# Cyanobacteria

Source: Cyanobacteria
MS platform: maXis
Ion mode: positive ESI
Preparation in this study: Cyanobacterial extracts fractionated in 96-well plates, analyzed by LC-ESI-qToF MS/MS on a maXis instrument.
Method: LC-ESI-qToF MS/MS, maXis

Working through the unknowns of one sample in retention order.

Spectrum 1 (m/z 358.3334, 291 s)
105.069 92 C8H9+
137.132 69 C10H17+
161.135 89
183.073 68
207.220 73
243.139 66
252.236 108
270.919 71
278.068 84
279.148 66
290.142 69
319.667 71
322.310 999 C21H40NO+ (2 H2O lost)
323.314 245
340.320 655 C21H42NO2+ (H2O lost)
342.314 66
356.280 108
358.336 66
Tentative composition C21H44NO3+.

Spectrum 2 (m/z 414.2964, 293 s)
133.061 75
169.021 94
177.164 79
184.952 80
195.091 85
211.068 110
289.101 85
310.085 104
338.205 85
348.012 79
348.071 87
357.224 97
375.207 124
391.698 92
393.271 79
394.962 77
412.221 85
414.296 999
Tentative composition C24H41NNaO3+. Another ion of the same compound would help confirm this.

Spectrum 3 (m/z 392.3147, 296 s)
95.083 78
105.068 80 C8H9+
123.111 40
132.100 40 C6H14NO2+
168.044 42
180.074 40
180.994 45
225.224 74
253.208 51
296.248 42
325.231 56
343.987 51
356.294 999 C24H38NO+ (2 H2O lost)
357.294 226
369.145 79
374.303 236 C24H40NO2+ (H2O lost)
375.303 98
376.326 52
Ion C24H42NO3+, likely [M+H]+ of C24H41NO3; structure open.

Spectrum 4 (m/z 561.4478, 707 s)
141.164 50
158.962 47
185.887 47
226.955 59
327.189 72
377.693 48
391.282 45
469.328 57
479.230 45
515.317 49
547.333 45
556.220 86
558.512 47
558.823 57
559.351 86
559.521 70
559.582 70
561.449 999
Tentative composition C33H62NaO5+. Another ion of the same compound would help confirm this.
